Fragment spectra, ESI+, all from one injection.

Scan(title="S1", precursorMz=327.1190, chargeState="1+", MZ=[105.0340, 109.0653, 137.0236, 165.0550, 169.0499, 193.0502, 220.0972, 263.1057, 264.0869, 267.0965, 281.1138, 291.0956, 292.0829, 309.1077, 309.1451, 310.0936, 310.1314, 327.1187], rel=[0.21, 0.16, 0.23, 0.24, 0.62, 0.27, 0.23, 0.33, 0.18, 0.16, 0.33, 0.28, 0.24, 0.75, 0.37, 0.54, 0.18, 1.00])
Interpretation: Likely formula C14H18N2O7 ([M+H]+, ion C14H19N2O7+). Likely class: Carboxylic acids and derivatives. Confidence 0.83. RT = 67 s.
Structure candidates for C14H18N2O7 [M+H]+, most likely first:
  NC(=O)CCC(NC(Cc1ccc(O)c(O)c1)C(=O)O)C(=O)O (in silico) (19%)
  Humilixanthin, O=C(O)C1=CC(=CC=NC(CCCO)C(=O)O)CC(C(=O)O)N1 (4%)
  none of these (77%)
Peak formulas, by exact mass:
  105.0340: C7H5O+
  109.0653: C7H9O+
  137.0236: C7H5O3+
  165.0550: C9H9O3+
  169.0499: C8H9O4+
  193.0502: C10H9O4+
  220.0972: C12H14NO3+
  264.0869: C13H14NO5+
  281.1138: C13H17N2O5+
  292.0829: C14H14NO6+
  310.0936: C14H16NO7+
  327.1187: C14H19N2O7+ (precursor)

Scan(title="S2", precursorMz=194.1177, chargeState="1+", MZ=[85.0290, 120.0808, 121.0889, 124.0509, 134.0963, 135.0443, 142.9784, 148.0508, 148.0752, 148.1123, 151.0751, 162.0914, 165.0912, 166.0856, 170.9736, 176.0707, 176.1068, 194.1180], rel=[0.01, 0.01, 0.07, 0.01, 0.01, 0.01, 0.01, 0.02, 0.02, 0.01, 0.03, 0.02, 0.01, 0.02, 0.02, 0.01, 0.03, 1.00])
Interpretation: Composition C11H16NO2+; not identified further. A better scan would help confirm this. Confidence 0.97. RT = 67 s.
Peak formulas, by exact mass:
  85.0290: C4H5O2+
  120.0808: C8H10N+
  121.0889: C8H11N+•
  134.0963: C9H12N+
  135.0443: C8H7O2+
  148.1123: C10H14N+
  151.0751: C9H11O2+
  162.0914: C10H12NO+
  165.0912: C10H13O2+
  176.1068: C11H14NO+
  194.1180: C11H16NO2+ (precursor)

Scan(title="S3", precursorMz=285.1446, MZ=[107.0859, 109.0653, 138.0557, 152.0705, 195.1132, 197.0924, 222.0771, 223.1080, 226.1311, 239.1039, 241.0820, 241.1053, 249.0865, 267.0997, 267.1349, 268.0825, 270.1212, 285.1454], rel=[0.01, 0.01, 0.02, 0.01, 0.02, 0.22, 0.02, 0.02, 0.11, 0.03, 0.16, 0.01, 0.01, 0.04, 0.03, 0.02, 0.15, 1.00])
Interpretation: Likely formula C13H20N2O5 ([M+H]+, ion C13H21N2O5+). Likely class: Carboxylic acids and derivatives. Confidence 0.83. RT = 68 s.
Structure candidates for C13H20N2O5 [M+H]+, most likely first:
  Palythene, CC=CNC1=C(OC)C(=NCC(=O)O)CC(O)(CO)C1 (46%)
  none of these (54%)
Peak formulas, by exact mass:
  107.0859: C8H11+
  109.0653: C7H9O+
  138.0557: C7H8NO2+
  152.0705: C8H10NO2+
  195.1132: C10H15N2O2+
  197.0924: C9H13N2O3+
  222.0771: C11H12NO4+
  223.1080: C11H15N2O3+
  226.1311: C11H18N2O3+•
  239.1039: C11H15N2O4+
  241.0820: C10H13N2O5+
  267.1349: C13H19N2O4+
  270.1212: C12H18N2O5+•
  285.1454: C13H21N2O5+ (precursor)

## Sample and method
Source given for the study: environmental samples
MS platform: Q Exactive
Preparation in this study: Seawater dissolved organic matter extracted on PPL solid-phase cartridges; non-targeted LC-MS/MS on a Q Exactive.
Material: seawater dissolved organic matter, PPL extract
Extract: PPL solid-phase extraction
Setting: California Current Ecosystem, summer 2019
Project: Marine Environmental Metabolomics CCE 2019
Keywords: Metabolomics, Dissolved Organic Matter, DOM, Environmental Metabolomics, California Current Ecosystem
